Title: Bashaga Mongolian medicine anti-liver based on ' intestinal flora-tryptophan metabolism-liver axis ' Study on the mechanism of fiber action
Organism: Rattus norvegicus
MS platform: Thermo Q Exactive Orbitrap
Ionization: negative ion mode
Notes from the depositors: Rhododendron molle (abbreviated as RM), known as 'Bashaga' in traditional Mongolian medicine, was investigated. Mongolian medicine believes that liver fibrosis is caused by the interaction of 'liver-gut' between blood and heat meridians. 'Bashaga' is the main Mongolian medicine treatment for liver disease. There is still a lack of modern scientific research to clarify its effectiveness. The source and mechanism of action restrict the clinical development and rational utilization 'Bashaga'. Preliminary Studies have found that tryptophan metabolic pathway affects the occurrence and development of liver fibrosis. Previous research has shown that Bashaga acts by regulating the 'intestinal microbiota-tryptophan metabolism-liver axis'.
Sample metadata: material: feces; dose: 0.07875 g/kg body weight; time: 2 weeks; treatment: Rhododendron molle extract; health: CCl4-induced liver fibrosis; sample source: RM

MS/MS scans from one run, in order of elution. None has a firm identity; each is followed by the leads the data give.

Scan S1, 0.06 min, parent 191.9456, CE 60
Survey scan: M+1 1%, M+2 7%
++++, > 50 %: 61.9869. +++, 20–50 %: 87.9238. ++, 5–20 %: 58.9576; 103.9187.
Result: Reads as inorganic or metal-containing ion.

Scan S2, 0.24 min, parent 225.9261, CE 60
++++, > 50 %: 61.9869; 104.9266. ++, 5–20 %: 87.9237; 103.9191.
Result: Reads as inorganic or metal-containing ion.

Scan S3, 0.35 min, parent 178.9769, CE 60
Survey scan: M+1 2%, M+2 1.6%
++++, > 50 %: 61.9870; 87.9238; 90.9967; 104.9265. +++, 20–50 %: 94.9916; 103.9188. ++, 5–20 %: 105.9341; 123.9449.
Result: Reads as inorganic or metal-containing ion.

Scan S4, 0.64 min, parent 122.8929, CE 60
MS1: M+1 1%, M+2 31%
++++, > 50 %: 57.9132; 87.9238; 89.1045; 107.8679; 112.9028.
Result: Reads as inorganic or metal-containing ion.

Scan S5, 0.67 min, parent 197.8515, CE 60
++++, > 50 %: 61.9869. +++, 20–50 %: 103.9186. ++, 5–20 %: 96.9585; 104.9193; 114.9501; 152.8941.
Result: Reads as inorganic or metal-containing ion. The spectrum may be mixed.

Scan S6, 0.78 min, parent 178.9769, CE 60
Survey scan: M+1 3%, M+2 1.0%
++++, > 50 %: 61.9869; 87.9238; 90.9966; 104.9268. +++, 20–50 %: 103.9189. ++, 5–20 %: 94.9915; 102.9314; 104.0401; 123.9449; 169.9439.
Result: Reads as inorganic or metal-containing ion.

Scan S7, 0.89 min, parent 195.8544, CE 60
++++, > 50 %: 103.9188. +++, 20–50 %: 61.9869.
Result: Reads as inorganic or metal-containing ion. The spectrum may be mixed.

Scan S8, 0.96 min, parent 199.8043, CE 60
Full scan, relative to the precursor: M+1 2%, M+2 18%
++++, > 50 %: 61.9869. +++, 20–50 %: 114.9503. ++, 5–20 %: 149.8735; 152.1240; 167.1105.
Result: Reads as inorganic or metal-containing ion.

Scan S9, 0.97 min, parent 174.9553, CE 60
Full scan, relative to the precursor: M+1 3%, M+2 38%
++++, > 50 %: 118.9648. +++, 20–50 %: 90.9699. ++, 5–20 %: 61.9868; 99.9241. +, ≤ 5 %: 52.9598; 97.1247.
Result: Reads as inorganic or metal-containing ion.

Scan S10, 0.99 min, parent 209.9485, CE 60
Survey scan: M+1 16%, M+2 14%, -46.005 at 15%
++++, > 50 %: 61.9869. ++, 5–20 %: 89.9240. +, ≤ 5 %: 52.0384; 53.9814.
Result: Reads as inorganic or metal-containing ion.

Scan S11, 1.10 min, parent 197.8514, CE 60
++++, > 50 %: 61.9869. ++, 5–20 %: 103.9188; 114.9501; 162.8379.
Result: Reads as inorganic or metal-containing ion. The spectrum may be mixed.

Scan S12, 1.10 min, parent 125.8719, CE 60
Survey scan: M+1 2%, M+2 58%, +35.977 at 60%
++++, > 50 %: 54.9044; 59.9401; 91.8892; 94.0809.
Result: Reads as inorganic or metal-containing ion.

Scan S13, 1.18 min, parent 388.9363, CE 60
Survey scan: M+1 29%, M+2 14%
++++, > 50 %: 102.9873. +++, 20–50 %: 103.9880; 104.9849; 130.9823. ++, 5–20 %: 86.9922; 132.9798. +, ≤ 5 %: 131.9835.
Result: Reads as inorganic or metal-containing ion.

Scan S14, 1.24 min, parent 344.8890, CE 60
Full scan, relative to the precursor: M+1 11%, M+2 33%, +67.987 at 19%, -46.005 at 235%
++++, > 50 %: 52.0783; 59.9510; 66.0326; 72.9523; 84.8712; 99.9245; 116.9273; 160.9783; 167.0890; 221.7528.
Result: Reads as inorganic or metal-containing ion.

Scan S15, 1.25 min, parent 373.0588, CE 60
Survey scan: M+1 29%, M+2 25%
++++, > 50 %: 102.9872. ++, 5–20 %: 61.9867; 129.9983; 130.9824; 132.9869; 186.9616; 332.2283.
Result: Reads as inorganic or metal-containing ion.

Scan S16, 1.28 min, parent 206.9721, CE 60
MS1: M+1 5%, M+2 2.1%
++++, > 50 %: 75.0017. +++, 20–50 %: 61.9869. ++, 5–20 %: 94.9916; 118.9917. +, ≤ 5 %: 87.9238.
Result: Reads as inorganic or metal-containing ion. This scan alone may not settle the call.

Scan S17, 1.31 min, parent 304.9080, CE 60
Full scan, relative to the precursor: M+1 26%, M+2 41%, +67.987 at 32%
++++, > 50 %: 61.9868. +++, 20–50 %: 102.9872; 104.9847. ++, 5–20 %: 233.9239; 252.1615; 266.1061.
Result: Reads as inorganic or metal-containing ion.

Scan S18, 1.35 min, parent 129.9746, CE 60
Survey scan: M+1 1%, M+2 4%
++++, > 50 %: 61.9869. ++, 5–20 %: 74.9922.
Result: Reads as inorganic or metal-containing ion.

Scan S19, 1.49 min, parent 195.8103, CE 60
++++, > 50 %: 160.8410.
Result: Reads as inorganic or metal-containing ion. This scan alone may not settle the call.

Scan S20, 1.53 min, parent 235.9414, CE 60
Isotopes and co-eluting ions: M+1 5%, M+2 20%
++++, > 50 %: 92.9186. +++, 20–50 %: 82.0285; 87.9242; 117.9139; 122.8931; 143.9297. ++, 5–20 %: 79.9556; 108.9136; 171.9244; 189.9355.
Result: Reads as inorganic or metal-containing ion.

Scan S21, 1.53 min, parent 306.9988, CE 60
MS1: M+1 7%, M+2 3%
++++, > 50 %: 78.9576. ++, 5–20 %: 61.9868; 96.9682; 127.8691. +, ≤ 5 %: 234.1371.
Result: Tentative composition C6H13O10P2-.

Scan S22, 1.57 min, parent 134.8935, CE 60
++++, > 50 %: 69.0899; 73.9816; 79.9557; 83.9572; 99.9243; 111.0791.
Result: Reads as inorganic or metal-containing ion.

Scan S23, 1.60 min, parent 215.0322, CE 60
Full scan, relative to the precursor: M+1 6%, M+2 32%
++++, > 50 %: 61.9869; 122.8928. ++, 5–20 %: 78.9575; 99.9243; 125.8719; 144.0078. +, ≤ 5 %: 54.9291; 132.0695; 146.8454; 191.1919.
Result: Reads as inorganic or metal-containing ion.

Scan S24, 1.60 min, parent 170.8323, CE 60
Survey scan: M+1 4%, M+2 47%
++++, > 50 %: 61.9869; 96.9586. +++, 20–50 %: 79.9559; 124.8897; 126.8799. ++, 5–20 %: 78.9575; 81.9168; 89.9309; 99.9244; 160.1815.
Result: Reads as inorganic or metal-containing ion.

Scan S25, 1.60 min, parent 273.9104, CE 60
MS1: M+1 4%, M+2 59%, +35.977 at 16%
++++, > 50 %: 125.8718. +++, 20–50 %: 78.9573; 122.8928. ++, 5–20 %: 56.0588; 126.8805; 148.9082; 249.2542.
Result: Reads as inorganic or metal-containing ion.

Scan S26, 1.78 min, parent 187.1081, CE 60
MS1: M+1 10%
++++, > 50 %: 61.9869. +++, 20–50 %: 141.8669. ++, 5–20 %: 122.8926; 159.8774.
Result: Reads as inorganic or metal-containing ion.

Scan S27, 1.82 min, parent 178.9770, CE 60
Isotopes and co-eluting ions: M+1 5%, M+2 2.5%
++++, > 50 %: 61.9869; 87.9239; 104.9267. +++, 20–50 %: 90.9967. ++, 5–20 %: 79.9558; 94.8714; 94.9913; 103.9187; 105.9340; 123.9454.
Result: Reads as inorganic or metal-containing ion.

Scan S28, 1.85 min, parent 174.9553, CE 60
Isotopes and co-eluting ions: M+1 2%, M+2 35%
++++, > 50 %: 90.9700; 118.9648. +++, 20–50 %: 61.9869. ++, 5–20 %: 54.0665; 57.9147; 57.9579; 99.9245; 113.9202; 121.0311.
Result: Reads as inorganic or metal-containing ion. This scan alone may not settle the call.

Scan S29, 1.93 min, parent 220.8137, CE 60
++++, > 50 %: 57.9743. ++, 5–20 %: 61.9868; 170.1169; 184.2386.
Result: Reads as inorganic or metal-containing ion. The spectrum may be mixed.

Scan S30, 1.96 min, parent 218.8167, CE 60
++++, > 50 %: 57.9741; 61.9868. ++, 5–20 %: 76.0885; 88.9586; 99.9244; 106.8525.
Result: Reads as inorganic or metal-containing ion. The spectrum may be mixed.
